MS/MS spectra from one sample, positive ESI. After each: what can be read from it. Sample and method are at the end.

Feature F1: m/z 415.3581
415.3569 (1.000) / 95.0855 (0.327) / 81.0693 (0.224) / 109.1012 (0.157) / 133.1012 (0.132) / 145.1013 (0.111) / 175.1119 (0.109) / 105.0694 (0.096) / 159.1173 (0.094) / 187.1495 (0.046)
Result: Likely formula C28H46O2 ([M+H]+, ion C28H47O2+). Likely class: Steroids and steroid derivatives. It comes off at 1113 s.
Fragment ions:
415.3569: precursor
175.1119: C12H15O+
159.1173: C12H15+
145.1013: C11H13+
133.1012: C10H13+
109.1012: C8H13+
105.0694: C8H9+
95.0855: C7H11+
81.0693: C6H9+
Ranked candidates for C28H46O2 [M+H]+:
CC(C)C(C)CCC(C)C1CCC2C3C(C=O)=C4CC(O)CCC4(C)C3CCC12C, p=0.17
7-Ketocampesterol, CC(C)C(C)CCC(C)C1CCC2C3C(=O)C=C4CC(O)CCC4(C)C3CCC12C, p=0.12
CC(C)CCCC(C)C1CCC2C3C(=O)C4CC45CC(O)CCC5(C)C3CCC12C, p=0.06
CCC(CCCC1CCC2C3C(=O)C=C4CC(O)CCC4(C)C3CCC12C)C(C)C, p=0.06
CC(C)C(C)CCC(C)C1CCC2C3CCC4CC(=O)CCC4(C)C3C(=O)CC12C, p=0.03
other, p=0.56

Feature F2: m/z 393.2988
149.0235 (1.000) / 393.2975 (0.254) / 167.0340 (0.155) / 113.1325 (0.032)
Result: Best ion formula, uncertain: C24H41O4+. It comes off at 1130 s.
Fragment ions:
393.2975: precursor
167.0340: C8H7O4+
149.0235: C8H5O3+

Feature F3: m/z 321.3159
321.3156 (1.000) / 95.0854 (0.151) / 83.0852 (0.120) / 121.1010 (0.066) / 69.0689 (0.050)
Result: Tentatively the lipid FOH 22:3 (C22H40O, [M+H]+). It comes off at 1132 s.
Fragment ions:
321.3156: precursor
121.1010: C9H13+
95.0854: C7H11+
83.0852: C6H11+
69.0689: C5H9+

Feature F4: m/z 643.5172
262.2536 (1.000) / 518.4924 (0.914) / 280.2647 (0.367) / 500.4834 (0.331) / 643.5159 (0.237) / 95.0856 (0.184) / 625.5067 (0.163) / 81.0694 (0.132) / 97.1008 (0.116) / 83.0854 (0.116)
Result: [M+H]+ of C36H71N2O5P; a weak lead is CCCCCCCCCC=CCCC=CC(O)C(COP(=O)(O)CCN)NC(=O)CCCCCCCCCCCCCCC or something close to it. It comes off at 1154 s.
Fragment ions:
643.5159: precursor
625.5067: C36H70N2O4P+ (loss of H2O)
518.4924: C34H64NO2+ (loss of C2H8NO3P)
500.4834: C34H62NO+ (loss of C2H10NO4P)
280.2647: C18H34NO+
262.2536: C18H32N+
97.1008: C7H13+
95.0856: C7H11+
83.0854: C6H11+
81.0694: C6H9+
Ranked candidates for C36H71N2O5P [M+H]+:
CCCCCCCCCC=CCCC=CC(O)C(COP(=O)(O)CCN)NC(=O)CCCCCCCCCCCCCCC, p=0.58
other, p=0.42

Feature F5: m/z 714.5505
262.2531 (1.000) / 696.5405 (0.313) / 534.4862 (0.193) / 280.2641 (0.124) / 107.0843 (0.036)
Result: Probably HexCer 34:2;O3, C40H75NO9, as [M+H]+. It comes off at 1155 s.
Fragment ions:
696.5405: C40H74NO8+ (loss of H2O)
534.4862: C34H64NO3+ (loss of C6H12O6)
280.2641: C18H34NO+
262.2531: C18H32N+

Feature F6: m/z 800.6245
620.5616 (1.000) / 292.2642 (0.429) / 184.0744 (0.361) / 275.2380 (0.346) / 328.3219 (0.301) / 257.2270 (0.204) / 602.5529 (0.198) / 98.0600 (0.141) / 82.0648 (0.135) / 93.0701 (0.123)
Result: Losses from the precursor: C6H12O6 to 620.5616. By mass alone: 93.0701 C7H9+, 82.0648 C5H8N+. It comes off at 1187 s.

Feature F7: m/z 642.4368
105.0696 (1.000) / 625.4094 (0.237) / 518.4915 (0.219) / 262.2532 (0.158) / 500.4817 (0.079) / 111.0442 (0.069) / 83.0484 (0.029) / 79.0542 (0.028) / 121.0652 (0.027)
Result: Losses from the precursor: NH3 to 625.4094. By mass alone: 105.0696 C8H9+. Formula candidates: C35H64NO7S+ (100% of fragment height). It comes off at 1197 s.

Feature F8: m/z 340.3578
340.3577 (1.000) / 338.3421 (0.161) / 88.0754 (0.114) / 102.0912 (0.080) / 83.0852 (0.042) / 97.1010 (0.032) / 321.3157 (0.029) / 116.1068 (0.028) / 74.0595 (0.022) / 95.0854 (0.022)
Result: The ion is C22H46NO+. Likely class: Fatty Acyls. It comes off at 1209 s.
Fragment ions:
340.3577: precursor
116.1068: C6H14NO+
102.0912: C5H12NO+
97.1010: C7H13+
95.0854: C7H11+
88.0754: C4H10NO+
83.0852: C6H11+
74.0595: C3H8NO+

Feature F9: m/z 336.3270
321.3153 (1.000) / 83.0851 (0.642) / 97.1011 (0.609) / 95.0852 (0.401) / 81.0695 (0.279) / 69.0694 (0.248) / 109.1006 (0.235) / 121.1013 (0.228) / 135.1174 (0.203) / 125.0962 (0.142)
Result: Best ion formula, uncertain: C22H42NO+. It comes off at 1212 s.
Fragment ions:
135.1174: C10H15+
125.0962: C8H13O+
121.1013: C9H13+
109.1006: C8H13+
97.1011: C7H13+
95.0852: C7H11+
83.0851: C6H11+
81.0695: C6H9+
69.0694: C5H9+

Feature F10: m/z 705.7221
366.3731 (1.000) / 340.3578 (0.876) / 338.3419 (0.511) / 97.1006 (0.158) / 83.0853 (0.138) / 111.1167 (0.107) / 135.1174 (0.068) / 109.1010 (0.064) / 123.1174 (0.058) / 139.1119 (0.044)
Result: By mass alone: 135.1174 C10H15+, 123.1174 C9H15+, 111.1167 C8H15+, 109.1010 C8H13+, 97.1006 C7H13+, 83.0853 C6H11+. Formula candidates: C46H93N2O2+ (96% of fragment height). It comes off at 1212 s.

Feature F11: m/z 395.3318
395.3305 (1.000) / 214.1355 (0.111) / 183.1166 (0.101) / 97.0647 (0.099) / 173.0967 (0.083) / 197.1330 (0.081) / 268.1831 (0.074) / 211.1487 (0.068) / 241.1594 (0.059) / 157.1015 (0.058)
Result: Likely formula C28H42O ([M+H]+, ion C28H43O+). Likely class: Steroids and steroid derivatives. It comes off at 1236 s.
Fragment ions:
395.3305: precursor
241.1594: C17H21O+ (loss of C11H22)
211.1487: C16H19+ (loss of C12H24O)
197.1330: C15H17+ (loss of C13H26O)
183.1166: C14H15+
173.0967: C12H13O+
157.1015: C12H13+
97.0647: C6H9O+
Ranked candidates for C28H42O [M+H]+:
CC(C)C(C)CCC(C)C1CCC2=C3C=CC4=CC(=O)CCC4(C)C3CCC21C, p=0.29
Cc1c2c(cc3c1CCC1(C)C3CCC1C(C)CCC(C)C(C)C)CCC(=O)C2, p=0.20
Cc1c2c(cc3c1CCC1(C)C3C(=O)CC1C(C)CCC(C)C(C)C)CCCC2, p=0.03
other, p=0.48

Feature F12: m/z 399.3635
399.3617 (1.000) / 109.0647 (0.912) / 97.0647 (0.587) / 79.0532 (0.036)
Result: Likely formula C28H46O ([M+H]+, ion C28H47O+). Likely class: Steroids and steroid derivatives. It comes off at 1286 s.
Fragment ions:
399.3617: precursor
109.0647: C7H9O+
97.0647: C6H9O+
Ranked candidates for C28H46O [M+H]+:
CCC(C)CCCC(C)C1CCC2C3CCC4=CC(=O)CCC4(C)C3CCC12C, p=0.30
campest-4-en-3-one, CC(C)C(C)CCC(C)C1CCC2C3CCC4=CC(=O)CCC4(C)C3CCC12C, p=0.14
CC(C)CCCC(C)C1CCC2C3C(C)CC4=CC(=O)CCC4(C)C3CCC12C, p=0.09
CCC(CCCC(C)C)C1CCC2C3CCC4=CC(=O)CCC4(C)C3CCC12C, p=0.05
CCC(CCCC1CCC2C3CCC4=CC(=O)CCC4(C)C3CCC12C)C(C)C, p=0.03
other, p=0.39

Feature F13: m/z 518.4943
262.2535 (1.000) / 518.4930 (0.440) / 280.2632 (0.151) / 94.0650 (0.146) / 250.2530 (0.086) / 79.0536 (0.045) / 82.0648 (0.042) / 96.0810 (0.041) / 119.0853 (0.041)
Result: Tentatively the lipid Cer 34:2;O2 (C34H65NO3, [M+H-H2O]+). It comes off at 1288 s.
Fragment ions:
518.4930: precursor
280.2632: C18H34NO+
262.2535: C18H32N+
250.2530: C17H32N+
119.0853: C9H11+
96.0810: C6H10N+
94.0650: C6H8N+
82.0648: C5H8N+
79.0536: C6H7+

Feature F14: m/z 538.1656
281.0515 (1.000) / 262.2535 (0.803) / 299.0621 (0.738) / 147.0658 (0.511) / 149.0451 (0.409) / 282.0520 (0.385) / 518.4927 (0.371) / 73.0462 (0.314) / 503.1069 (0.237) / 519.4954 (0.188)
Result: Not annotated. It comes off at 1292 s.

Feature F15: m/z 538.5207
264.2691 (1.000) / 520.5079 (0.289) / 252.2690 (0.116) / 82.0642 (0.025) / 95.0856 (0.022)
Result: Tentatively the lipid Cer 34:1;O2 (C34H67NO3, [M+H]+). It comes off at 1337 s.
Fragment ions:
520.5079: C34H66NO2+ (loss of H2O)
264.2691: C18H34N+
252.2690: C17H34N+

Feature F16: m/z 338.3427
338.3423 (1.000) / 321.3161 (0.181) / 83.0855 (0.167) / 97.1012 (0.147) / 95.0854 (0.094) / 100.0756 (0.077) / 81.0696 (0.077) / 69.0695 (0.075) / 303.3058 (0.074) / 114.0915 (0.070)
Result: Likely formula C22H43NO ([M+H]+, ion C22H44NO+). Likely class: Fatty Acyls. It comes off at 1363 s.
Fragment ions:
338.3423: precursor
321.3161: C22H41O+ (loss of NH3)
303.3058: C22H39+ (loss of H2O + NH3)
114.0915: C6H12NO+
100.0756: C5H10NO+
97.1012: C7H13+
95.0854: C7H11+
83.0855: C6H11+
81.0696: C6H9+
69.0695: C5H9+

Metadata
Source: Montastraea cavernosa
Acquired on: impact II
Preparation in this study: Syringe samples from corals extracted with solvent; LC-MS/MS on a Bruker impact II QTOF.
Material: coral syringe sample
Health: apparently healthy
Title: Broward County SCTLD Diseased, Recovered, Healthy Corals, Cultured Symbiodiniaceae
